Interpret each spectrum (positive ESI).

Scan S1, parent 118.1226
> 50 %: 44.0501 [C2H6N+ (C4H10O lost)]
15–50 %: 45.0346 58.0657 [C3H8N+ (C3H8O lost)] 59.0732 72.0813 [C4H10N+ (C2H6O lost)] 100.1114 [C6H14N+ (H2O lost)]
4–15 %: 46.9874 55.9348 56.0488 [C3H6N+ (C3H10O lost)] 72.9368 74.0963 [C4H12N+ (C2H4O lost)] 76.9328 118.1221 [C6H16NO+ precursor]
Result: [M+H]+ of C6H15NO, probably N,N-Diethylethanolamine, CCN(CC)CCO.
Structure candidates for C6H15NO [M+H]+, most likely first: 78% N,N-Diethylethanolamine, CCN(CC)CCO | 22% not listed

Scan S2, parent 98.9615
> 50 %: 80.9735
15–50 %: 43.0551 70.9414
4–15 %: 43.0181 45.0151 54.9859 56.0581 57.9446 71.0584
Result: Reads as inorganic or metal-containing ion.

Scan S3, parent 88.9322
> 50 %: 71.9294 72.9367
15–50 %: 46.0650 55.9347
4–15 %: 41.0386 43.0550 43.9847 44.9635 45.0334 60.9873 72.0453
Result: Reads as inorganic or metal-containing ion.

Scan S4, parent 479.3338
> 50 %: 479.3313 [C26H48NaO6+ precursor]
15–50 %: 461.3230 [C26H46NaO5+ (H2O lost)]
≤ 4 %: 69.0694 [C5H9+] 83.0823 85.0269 [C2H6NaO2+] 90.9763 95.0516 121.0637 [C8H9O+] 161.0952 [C11H13O+] 185.1191 194.0776 235.0222 247.1689 [C16H23O2+] 264.2317 266.0877 272.1129 285.1772 289.2112 294.1148 319.2202 327.2274 335.2126 401.3052 [C26H41O3+ (H7NaO3 lost)] 419.7625 433.3174 436.1767 443.3145 465.2257
Result: Ion formula probably C26H48NaO6+.

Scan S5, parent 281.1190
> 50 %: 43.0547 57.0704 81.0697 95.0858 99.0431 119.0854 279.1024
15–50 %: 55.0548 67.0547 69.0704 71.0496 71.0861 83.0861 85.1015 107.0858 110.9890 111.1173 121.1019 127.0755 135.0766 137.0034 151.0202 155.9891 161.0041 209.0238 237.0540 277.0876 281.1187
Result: Low-mass fragments fit 127.0755 C7H11O2+, 119.0854 C9H11+, 107.0858 C8H11+, 95.0858 C7H11+, 85.1015 C6H13+, 81.0697 C6H9+. Formula: undetermined. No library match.

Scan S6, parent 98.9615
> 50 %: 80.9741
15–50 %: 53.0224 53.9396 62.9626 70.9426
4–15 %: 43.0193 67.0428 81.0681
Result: Reads as inorganic or metal-containing ion.

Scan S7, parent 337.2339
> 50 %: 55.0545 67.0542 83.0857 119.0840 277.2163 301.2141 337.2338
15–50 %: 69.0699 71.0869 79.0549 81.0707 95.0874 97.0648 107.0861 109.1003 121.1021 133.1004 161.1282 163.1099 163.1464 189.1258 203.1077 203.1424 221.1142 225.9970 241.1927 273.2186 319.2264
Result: Precursor loses CH2O2 + H2O to 273.2186. Low-mass fragments fit 161.1282 C7H17N2O2+, 97.0648 C6H9O+, 83.0857 C6H11+, 69.0699 C5H9+, 67.0542 C5H7+, 55.0545 C4H7+. Formula: undetermined. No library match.

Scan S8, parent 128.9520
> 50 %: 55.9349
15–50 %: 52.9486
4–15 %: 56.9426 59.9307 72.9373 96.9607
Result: Reads as inorganic or metal-containing ion.

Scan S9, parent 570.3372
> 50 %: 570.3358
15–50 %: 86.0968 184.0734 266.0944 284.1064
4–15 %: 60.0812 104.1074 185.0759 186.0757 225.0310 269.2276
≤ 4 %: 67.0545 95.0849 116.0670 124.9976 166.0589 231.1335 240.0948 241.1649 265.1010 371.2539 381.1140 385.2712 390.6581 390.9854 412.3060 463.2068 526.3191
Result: Low-mass fragments fit 95.0849 C7H11+, 67.0545 C5H7+. Formula: undetermined. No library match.

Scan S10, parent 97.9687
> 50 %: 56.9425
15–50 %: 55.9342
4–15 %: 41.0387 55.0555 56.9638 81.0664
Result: Reads as inorganic or metal-containing ion.

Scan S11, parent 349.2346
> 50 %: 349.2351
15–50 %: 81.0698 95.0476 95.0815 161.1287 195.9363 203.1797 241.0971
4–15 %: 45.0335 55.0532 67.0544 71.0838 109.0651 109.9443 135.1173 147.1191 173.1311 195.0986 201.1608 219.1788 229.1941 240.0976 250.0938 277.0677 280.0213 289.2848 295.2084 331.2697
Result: Low-mass fragments fit 161.1287 C7H17N2O2+, 109.0651 C7H9O+, 81.0698 C6H9+, 67.0544 C5H7+, 45.0335 C2H5O+. Formula: undetermined. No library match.

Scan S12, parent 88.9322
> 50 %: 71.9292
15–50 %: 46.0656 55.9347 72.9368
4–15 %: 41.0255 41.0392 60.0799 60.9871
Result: Reads as inorganic or metal-containing ion.

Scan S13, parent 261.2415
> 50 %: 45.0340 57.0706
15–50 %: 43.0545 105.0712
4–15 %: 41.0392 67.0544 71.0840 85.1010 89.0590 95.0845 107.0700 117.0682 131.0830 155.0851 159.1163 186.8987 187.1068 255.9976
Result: Low-mass fragments fit 85.1010 C6H13+, 43.0545 C3H7+. Formula: undetermined. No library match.

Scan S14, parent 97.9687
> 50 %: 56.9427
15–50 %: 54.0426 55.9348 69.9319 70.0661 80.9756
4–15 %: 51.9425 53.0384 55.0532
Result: Reads as inorganic or metal-containing ion.

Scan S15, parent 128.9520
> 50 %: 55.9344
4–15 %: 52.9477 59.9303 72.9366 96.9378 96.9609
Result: Reads as inorganic or metal-containing ion.

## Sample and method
Organism or sample type: Homo sapiens
MS platform: 6545 Q-TOF LC/MS
Study: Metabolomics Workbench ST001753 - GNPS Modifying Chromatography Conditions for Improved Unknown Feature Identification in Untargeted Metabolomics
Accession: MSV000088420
